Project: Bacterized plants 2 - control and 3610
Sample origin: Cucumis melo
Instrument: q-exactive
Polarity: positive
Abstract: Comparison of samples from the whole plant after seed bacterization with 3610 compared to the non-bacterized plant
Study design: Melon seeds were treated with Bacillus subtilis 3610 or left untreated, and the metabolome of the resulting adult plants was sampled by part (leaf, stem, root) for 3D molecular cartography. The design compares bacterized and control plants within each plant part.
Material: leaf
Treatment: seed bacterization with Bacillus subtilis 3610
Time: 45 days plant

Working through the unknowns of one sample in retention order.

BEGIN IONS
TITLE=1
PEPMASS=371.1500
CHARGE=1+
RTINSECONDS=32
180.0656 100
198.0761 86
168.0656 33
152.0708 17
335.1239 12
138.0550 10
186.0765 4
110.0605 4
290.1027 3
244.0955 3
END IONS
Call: Low-mass fragments fit 168.0656 C8H10NO3+, 152.0708 C8H10NO2+, 138.0550 C7H8NO2+.

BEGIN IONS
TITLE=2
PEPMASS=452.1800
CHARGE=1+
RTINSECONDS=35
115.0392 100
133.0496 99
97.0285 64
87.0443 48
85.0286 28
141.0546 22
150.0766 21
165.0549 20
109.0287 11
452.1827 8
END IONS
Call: Low-mass fragments fit 141.0546 C7H9O3+, 115.0392 C5H7O3+, 97.0285 C5H5O2+, 87.0443 C4H7O2+, 85.0286 C4H5O2+. Tentative formulas, best first: C22H27N3NaO6+, score 0.11.

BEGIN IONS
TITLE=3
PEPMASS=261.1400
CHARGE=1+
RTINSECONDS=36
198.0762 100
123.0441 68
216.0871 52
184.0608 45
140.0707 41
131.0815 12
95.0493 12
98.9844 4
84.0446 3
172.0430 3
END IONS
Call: Low-mass fragments fit 140.0707 C7H10NO2+.
